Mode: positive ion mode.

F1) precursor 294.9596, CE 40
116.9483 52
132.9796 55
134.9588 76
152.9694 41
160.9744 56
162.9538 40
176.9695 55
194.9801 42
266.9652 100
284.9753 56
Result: Likely inorganic or metal-containing ion. Retention 2.2 min.

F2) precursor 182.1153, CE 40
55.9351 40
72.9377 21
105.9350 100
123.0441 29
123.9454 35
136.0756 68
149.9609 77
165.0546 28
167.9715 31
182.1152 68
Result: The ion is C8H17NNaO2+. This ion alone may not settle the call. Some main peaks are unassigned, so the spectrum may be mixed. The spectrum may be mixed. Retention 2.3 min.

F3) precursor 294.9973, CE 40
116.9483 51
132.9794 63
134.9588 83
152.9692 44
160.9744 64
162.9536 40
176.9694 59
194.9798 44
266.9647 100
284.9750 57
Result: Likely inorganic or metal-containing ion. The spectrum may be mixed. Retention 2.2 min.

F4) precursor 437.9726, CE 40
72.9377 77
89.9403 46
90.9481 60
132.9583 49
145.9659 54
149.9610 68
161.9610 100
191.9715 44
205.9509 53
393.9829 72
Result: Likely inorganic or metal-containing ion. Retention 2.2 min.

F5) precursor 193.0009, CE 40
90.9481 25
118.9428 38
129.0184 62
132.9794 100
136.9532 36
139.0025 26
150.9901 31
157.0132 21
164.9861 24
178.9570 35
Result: Likely inorganic or metal-containing ion. The spectrum may be mixed. Retention 2.3 min.

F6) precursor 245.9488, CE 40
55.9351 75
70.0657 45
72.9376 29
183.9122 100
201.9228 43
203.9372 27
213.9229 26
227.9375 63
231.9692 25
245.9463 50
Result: Likely inorganic or metal-containing ion. The spectrum may be mixed. Retention 2.3 min.

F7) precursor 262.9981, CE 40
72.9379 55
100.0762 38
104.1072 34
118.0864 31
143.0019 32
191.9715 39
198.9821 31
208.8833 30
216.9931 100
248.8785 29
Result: Likely iron adduct ion: FeC9H9N3O3+. The spectrum may be mixed. Retention 2.2 min.

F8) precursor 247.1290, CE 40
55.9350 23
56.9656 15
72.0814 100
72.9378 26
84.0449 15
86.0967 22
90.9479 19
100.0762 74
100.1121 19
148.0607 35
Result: Assigned ions: 148.0607 C5H10NO4+, 100.0762 C5H10NO+, 72.0814 C4H10N+. Tentative composition C10H19N2O5+. Class: Carboxylic acids and derivatives. The spectrum may be mixed. Retention 2.2 min.
Ranked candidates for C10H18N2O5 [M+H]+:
- 2-(5-aminopentanoylamino)pentanedioic acid, NCCCCC(=O)NC(CCC(=O)O)C(=O)O, p=0.21
- 2-amino-5-[[(1S)-1-carboxybutyl]amino]-5-oxopentanoic acid, CCCC(NC(=O)CCC(N)C(=O)O)C(=O)O, p=0.08
- Val-Glu, CC(C)C(N)C(=O)NC(CCC(=O)O)C(=O)O, p=0.08
- something else, p=0.63

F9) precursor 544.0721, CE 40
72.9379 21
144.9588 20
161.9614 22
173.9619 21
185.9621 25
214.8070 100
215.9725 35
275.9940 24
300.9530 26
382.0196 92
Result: Likely inorganic or metal-containing ion. Retention 2.2 min.

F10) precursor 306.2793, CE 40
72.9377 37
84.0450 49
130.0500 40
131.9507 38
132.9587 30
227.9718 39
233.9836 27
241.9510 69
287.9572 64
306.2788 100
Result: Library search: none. No formula scored well. Fragments with one fitting formula: 84.0450 C4H6NO+. Possible markers: 84.0450 (glutamate or glutamine fragment). The spectrum may be mixed. Retention 2.2 min.

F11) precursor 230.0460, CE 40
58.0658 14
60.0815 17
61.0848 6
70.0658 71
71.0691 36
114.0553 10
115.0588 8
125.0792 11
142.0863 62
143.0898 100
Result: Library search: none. No formula scored well. The spectrum may be mixed. Retention 2.2 min.

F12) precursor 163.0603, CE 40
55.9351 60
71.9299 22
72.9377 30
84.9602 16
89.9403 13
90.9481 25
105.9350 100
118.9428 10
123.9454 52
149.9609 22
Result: Likely inorganic or metal-containing ion. The spectrum may be mixed. Retention 2.2 min.

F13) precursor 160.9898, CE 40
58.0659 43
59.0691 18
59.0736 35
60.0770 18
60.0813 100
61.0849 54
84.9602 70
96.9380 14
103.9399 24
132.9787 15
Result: Likely inorganic or metal-containing ion. This scan alone may not settle the call. The spectrum may be mixed. Retention 2.3 min.

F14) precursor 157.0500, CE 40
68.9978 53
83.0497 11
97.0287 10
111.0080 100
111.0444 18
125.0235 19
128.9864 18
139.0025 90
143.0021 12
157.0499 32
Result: Likely formula C7H8O4 ([M+H]+, ion C7H9O4+). The spectrum may be mixed. Retention 2.2 min.

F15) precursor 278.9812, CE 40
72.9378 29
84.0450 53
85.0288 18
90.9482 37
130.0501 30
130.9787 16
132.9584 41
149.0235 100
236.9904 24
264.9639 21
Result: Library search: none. No formula scored well. Fragments with one fitting formula: 85.0288 C4H5O2+. The spectrum may be mixed. Retention 2.2 min.

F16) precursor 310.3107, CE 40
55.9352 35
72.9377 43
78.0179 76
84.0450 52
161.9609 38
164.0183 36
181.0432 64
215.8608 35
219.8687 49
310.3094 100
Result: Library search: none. No formula scored well. Fragments with one fitting formula: 84.0450 C4H6NO+. Possible markers: 84.0450 (glutamate or glutamine fragment). The spectrum may be mixed. Retention 2.2 min.

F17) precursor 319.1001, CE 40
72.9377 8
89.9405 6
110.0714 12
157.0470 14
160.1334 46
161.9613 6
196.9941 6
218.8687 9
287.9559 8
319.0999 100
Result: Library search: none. No formula scored well. Neutral losses: C6H10O5 to 157.0470. Fragments with one fitting formula: 110.0714 C5H8N3+. Possible markers: 110.0714 (histidine immonium). Retention 2.2 min.

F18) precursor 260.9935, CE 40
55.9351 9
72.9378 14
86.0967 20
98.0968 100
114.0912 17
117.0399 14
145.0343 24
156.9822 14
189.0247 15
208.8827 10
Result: Likely inorganic or metal-containing ion. This scan alone may not settle the call. The spectrum may be mixed. Retention 2.3 min.

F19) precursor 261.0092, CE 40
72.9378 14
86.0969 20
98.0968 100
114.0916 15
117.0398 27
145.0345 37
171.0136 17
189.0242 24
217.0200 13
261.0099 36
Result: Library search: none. No formula scored well. The spectrum may be mixed. Retention 2.2 min.

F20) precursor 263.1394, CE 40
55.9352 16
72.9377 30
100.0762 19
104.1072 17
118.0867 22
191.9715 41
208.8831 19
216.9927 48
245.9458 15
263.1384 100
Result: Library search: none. No formula scored well. Fragments with one fitting formula: 118.0867 C5H12NO2+, 104.1072 C5H14NO+, 100.0762 C5H10NO+. Possible markers: 104.1072 (choline). The spectrum may be mixed. Retention 2.2 min.

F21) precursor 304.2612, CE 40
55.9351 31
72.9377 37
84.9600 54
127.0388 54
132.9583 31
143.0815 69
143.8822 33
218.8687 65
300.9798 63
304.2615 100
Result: The ion is C18H35NNaO+. This ion alone may not settle the call. Some main peaks are unassigned, so the spectrum may be mixed. The spectrum may be mixed. Retention 2.2 min.

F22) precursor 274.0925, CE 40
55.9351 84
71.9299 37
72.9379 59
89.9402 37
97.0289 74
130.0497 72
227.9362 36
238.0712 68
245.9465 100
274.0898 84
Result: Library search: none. No formula scored well. Neutral losses: 2 H2O to 238.0712. Fragments with one fitting formula: 130.0497 C5H8NO3+, 97.0289 C5H5O2+. The spectrum may be mixed. Retention 2.2 min.

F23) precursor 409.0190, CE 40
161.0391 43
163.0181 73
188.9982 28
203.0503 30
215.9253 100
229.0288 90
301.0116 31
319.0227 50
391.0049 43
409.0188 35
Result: Likely metal adduct ion. This scan alone may not settle the call. Retention 2.2 min.

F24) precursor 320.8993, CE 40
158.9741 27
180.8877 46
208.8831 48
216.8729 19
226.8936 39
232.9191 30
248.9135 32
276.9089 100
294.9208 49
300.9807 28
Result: Likely inorganic or metal-containing ion. Retention 2.2 min.

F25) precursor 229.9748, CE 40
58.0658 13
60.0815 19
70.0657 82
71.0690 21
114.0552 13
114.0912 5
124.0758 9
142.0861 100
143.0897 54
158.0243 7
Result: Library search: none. No formula scored well. The spectrum may be mixed. Retention 2.2 min.

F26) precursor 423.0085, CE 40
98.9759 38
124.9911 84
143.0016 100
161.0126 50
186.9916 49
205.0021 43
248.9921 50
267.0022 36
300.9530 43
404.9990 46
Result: Likely calcium adduct ion: CaC13H14NO11Na+. Retention 2.2 min.

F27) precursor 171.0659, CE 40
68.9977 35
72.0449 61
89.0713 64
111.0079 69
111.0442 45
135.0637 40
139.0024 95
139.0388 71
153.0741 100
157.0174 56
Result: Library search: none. No formula scored well. Neutral losses: C2H4O2 to 111.0442. Fragments with one fitting formula: 111.0079 C5H3O3+, 89.0713 C3H9N2O+. The spectrum may be mixed. Retention 2.2 min.

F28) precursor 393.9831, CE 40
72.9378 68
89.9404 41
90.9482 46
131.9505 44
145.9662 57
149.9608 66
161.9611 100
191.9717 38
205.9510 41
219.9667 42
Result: Likely inorganic or metal-containing ion. Retention 2.2 min.

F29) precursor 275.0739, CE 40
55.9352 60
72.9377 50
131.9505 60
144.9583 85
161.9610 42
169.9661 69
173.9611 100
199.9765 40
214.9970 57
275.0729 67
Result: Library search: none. No formula scored well. Retention 2.2 min.

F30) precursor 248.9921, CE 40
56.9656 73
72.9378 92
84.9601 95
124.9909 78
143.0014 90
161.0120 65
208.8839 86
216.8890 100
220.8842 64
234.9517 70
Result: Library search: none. No formula scored well. The spectrum may be mixed. Retention 2.3 min.

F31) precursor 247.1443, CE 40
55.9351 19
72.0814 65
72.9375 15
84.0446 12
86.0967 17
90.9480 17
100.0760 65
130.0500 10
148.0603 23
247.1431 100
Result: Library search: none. No formula scored well. Fragments with one fitting formula: 100.0760 C5H10NO+, 86.0967 C5H12N+, 84.0446 C4H6NO+, 72.0814 C4H10N+. Possible markers: 86.0967 (leucine or isoleucine immonium), 84.0446 (glutamate or glutamine fragment). The spectrum may be mixed. Retention 2.2 min.

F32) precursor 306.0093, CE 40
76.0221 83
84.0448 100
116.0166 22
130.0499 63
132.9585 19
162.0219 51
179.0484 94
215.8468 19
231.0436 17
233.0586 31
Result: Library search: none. Candidate ion formulas, none certain: C13H9ClN3O2S+ (60% of fragment height). Fragments with one fitting formula: 84.0448 C4H6NO+. Possible markers: 84.0448 (glutamate or glutamine fragment). Retention 2.2 min.

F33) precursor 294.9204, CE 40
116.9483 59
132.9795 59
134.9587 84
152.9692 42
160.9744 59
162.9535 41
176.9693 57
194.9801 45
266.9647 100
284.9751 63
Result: Likely inorganic or metal-containing ion. The spectrum may be mixed. Retention 2.2 min.

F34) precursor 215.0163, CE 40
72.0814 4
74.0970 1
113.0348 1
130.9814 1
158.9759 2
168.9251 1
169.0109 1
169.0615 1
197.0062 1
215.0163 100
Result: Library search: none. No formula scored well. Neutral losses: H2O to 197.0062, CH2O2 to 169.0109. Retention 2.2 min.

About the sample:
Organism: Triticum aestivum
Instrument: Thermo Q Exactive HF-X Orbitrap
Sample: extract: 80% methanol; method: positive polarity, C18; material: grain; strain: Zhengmai 7698; chromatography: Reversed phase; Thermo Hypersil GOLD C18 (100 x 2.1mm, 1.9um); sample source: wheat grains
Title: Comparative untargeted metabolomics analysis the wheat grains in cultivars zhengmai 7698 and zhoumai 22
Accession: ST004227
